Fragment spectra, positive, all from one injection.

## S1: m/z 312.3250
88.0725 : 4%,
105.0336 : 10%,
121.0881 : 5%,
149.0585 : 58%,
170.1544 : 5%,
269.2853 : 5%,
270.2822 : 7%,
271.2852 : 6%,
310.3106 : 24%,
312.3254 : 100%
The ion is C20H42NO+. A better scan would help confirm this. Elutes at 8.0 min.

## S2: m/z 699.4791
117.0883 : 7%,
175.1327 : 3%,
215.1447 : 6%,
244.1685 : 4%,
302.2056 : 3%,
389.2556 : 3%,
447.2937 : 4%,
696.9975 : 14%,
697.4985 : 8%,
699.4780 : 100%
Ion formula probably C40H68NaO8+. Another ion of the same compound would help confirm this. Elutes at 8.0 min.

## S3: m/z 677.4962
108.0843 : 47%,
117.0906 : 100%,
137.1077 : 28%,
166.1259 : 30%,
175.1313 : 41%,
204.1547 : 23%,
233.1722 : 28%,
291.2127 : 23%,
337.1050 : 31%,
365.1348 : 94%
Ion formula probably C40H69O8+. A better scan would help confirm this. Elutes at 8.0 min.

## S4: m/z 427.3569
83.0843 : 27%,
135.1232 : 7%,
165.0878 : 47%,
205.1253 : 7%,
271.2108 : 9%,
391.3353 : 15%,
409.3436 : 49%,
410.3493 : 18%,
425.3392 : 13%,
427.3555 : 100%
The ion is C29H47O2+. Elutes at 8.0 min.

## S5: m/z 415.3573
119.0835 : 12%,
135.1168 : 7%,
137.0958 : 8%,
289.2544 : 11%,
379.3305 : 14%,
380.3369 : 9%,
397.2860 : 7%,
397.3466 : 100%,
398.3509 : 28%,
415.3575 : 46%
Ion formula probably C28H47O2+. A better scan would help confirm this. Elutes at 8.0 min.

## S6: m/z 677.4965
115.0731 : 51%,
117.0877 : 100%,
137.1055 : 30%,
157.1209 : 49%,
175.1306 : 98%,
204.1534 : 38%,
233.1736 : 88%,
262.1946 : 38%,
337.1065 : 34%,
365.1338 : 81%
Ion formula probably C40H69O8+. A better scan would help confirm this. Elutes at 8.0 min.

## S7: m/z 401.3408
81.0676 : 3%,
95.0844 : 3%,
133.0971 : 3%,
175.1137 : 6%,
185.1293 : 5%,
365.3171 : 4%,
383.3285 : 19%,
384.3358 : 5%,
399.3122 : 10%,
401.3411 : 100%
Precursor loses H2O to 383.3285, 2 H2O to 365.3171. Fragments with one fitting formula: 95.0844 C7H11+. No confident formula. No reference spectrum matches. Elutes at 8.1 min.

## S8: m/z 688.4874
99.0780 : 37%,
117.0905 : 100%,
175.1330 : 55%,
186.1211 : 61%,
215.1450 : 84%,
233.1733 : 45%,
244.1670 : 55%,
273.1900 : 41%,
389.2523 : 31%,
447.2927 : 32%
Fragments with one fitting formula: 117.0905 C6H13O2+. No confident formula. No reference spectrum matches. Elutes at 8.1 min.

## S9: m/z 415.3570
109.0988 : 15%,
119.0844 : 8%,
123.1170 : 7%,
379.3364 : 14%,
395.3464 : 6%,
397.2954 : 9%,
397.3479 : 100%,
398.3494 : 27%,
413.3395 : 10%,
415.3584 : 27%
Ion formula probably C28H47O2+. A better scan would help confirm this. Elutes at 8.1 min.

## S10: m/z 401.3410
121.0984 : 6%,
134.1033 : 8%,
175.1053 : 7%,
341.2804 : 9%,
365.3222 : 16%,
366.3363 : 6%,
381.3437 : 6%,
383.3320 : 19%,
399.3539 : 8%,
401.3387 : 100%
The ion is C27H45O2+. Elutes at 8.1 min.

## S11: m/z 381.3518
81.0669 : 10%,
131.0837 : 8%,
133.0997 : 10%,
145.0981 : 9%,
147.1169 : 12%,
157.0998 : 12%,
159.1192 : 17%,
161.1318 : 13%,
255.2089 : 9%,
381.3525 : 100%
Fragments with one fitting formula: 161.1318 C12H17+, 157.0998 C12H13+, 133.0997 C10H13+. No confident formula. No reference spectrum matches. Elutes at 8.1 min.

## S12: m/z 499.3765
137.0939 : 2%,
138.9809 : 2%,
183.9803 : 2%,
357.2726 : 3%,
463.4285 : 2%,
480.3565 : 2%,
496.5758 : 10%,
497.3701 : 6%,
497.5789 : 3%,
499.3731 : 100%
Ion formula probably C30H52NaO4+. A better scan would help confirm this. Elutes at 8.1 min.

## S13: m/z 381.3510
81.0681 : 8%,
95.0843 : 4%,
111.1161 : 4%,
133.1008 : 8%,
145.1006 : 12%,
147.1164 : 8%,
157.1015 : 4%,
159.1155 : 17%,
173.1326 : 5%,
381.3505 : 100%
Likely formula C28H48O2 ([M+H-2H2O]+, ion C28H45+). Likely class: Steroids and steroid derivatives. Elutes at 8.1 min.
Ranked candidates for C28H48O2 [M+H-2H2O]+: CC(C)C(C)CCC(C)C1CCC2C3C(O)C=C4CC(O)CCC4(C)C3CCC12C 0.10 | other 0.90
Fragment ions: 95.0843 C7H11+ | 111.1161 C8H15+ | 133.1008 C10H13+ | 145.1006 C11H13+ | 147.1164 C11H15+ | 159.1155 C12H15+ | 381.3505 precursor

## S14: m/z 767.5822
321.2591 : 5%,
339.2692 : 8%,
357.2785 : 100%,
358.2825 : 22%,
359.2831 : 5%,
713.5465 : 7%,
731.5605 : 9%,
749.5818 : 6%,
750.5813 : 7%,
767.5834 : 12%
The ion is C48H79O7+. A better scan would help confirm this. Elutes at 8.1 min.

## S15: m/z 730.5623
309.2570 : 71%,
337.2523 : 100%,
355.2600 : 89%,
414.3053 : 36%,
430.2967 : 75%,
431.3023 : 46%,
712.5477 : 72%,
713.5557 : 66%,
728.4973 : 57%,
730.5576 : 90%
Ion formula probably C44H76NO7+. A better scan would help confirm this. Elutes at 8.1 min.

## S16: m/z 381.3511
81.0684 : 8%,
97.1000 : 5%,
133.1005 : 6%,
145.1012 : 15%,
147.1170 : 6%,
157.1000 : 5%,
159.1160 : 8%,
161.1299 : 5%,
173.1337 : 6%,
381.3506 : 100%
Ion formula probably C28H45+. A better scan would help confirm this. Elutes at 8.1 min.

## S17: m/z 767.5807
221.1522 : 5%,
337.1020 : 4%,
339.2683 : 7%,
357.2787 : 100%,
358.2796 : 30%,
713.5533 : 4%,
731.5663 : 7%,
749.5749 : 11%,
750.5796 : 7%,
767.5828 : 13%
The ion is C48H79O7+. A better scan would help confirm this. Elutes at 8.1 min.

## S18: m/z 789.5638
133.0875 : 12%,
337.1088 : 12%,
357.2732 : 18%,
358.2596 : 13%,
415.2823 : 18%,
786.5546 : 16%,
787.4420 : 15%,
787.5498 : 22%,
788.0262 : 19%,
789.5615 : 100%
Ion formula probably C48H78NaO7+. A better scan would help confirm this. Elutes at 8.1 min.

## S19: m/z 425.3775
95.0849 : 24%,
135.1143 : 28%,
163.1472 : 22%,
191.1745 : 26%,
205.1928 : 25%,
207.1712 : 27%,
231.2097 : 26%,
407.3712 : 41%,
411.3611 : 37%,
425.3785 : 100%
Fragments with one fitting formula: 163.1472 C12H19+, 95.0849 C7H11+. No confident formula. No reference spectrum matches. Elutes at 8.1 min.

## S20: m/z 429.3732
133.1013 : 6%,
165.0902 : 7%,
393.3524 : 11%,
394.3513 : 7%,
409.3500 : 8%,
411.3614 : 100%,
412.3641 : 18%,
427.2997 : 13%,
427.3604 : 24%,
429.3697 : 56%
Ion formula probably C29H49O2+. A better scan would help confirm this. Elutes at 8.1 min.

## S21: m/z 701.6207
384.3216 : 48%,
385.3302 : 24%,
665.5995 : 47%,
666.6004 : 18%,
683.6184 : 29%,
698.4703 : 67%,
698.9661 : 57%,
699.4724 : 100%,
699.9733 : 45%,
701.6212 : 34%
Ion formula probably C44H81N2O4+. Elutes at 8.2 min.

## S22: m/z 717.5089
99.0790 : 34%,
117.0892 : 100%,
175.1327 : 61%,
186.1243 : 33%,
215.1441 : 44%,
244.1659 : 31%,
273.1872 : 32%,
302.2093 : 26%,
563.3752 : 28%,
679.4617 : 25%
No confident formula. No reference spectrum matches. Elutes at 8.2 min.

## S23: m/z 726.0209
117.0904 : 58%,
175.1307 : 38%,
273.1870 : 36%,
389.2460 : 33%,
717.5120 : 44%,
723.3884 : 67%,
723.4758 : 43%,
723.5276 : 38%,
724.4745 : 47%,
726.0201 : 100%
Fragments with one fitting formula: 117.0904 C6H13O2+. No confident formula. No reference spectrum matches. Elutes at 8.2 min.

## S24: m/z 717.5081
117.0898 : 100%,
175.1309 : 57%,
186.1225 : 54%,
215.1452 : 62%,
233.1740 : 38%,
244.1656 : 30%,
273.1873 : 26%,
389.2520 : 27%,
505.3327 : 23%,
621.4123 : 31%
No confident formula. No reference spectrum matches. Elutes at 8.2 min.

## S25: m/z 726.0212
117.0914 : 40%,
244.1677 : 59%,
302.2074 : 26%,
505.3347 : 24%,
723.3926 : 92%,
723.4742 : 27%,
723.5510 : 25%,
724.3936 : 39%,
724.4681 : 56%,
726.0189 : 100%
No confident formula. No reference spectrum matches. Elutes at 8.2 min.

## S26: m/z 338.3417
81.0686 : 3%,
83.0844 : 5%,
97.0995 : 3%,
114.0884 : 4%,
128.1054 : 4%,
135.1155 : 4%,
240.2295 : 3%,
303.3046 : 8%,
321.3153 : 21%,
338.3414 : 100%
Fragments with one fitting formula: 135.1155 C10H15+, 83.0844 C6H11+, 81.0686 C6H9+. No confident formula. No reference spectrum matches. Elutes at 8.3 min.

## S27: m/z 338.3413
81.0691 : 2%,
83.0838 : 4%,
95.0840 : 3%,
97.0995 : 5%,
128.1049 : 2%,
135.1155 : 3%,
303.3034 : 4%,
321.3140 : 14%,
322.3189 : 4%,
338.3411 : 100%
Likely the lipid FA 22:1 amide (C22H43NO, [M+H]+). A better scan would help confirm this. Elutes at 8.3 min.
Fragment ions: 81.0691 C6H9+ | 95.0840 C7H11+ | 97.0995 C7H13+ | 135.1155 C10H15+ | 303.3034 C22H39+ loss of H2O + NH3 | 321.3140 C22H41O+ loss of NH3 | 338.3411 precursor

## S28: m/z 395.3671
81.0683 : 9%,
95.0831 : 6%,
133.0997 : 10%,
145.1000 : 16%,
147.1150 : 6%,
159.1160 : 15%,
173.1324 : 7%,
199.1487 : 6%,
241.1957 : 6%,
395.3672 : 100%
Formula candidates: C29H47+, score 0.61. If C29H47+: main product ions: 159.1160 C12H15+, 147.1150 C11H15+, 145.1000 C11H13+, 133.0997 C10H13+, 81.0683 C6H9+. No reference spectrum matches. Elutes at 8.3 min.

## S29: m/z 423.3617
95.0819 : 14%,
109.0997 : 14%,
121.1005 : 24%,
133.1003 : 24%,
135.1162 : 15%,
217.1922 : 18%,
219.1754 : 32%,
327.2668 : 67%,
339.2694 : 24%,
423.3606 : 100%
Likely formula C30H46O ([M+H]+, ion C30H47O+). Elutes at 8.3 min.
Fragment ions: 109.0997 C8H13+ | 121.1005 C9H13+ | 133.1003 C10H13+ | 135.1162 C10H15+ | 327.2668 C23H35O+ loss of C7H12 | 423.3606 precursor

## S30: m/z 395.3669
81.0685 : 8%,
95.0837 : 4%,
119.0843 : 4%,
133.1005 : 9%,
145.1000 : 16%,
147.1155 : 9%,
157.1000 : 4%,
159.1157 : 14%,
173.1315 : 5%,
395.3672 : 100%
Formula candidates: C29H47+, score 0.66. If C29H47+: fragment formulas: 173.1315 C13H17+, 159.1157 C12H15+, 157.1000 C12H13+, 147.1155 C11H15+, 145.1000 C11H13+, 133.1005 C10H13+, 119.0843 C9H11+, 81.0685 C6H9+. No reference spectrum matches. Elutes at 8.4 min.

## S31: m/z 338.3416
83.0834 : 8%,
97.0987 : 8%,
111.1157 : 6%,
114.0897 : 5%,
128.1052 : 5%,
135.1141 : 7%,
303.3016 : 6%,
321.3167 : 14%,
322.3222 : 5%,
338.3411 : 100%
The ion is C22H44NO+. A better scan would help confirm this. Elutes at 8.4 min.

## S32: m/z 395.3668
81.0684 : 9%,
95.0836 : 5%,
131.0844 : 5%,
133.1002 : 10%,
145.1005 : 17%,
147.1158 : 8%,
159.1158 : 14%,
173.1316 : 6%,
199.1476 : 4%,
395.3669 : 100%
Formula candidates: C29H47+, score 0.65. If C29H47+: fragment formulas: 199.1476 C15H19+, 173.1316 C13H17+, 159.1158 C12H15+, 147.1158 C11H15+, 145.1005 C11H13+, 133.1002 C10H13+, 131.0844 C10H11+, 81.0684 C6H9+. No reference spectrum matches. Elutes at 8.4 min.

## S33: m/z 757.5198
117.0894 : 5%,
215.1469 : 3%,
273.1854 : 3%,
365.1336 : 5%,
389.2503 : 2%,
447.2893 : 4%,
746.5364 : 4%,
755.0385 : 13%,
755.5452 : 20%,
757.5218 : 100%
Ion formula probably C41H75NO9P+. The selected precursor is its M+1 isotope peak. Elutes at 8.4 min.

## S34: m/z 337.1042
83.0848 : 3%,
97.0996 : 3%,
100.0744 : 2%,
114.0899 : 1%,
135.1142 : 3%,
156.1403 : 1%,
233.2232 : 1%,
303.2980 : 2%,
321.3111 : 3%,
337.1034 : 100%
Ion formula probably C18H18NaO5+. Elutes at 8.4 min.

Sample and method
Species: Homo sapiens
Mass spectrometer: maXis
Preparation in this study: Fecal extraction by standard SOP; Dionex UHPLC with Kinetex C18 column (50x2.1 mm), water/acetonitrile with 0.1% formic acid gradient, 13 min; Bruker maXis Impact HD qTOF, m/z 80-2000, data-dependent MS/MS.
Sample: material: feces
Data set: Danone fermentation study
Repository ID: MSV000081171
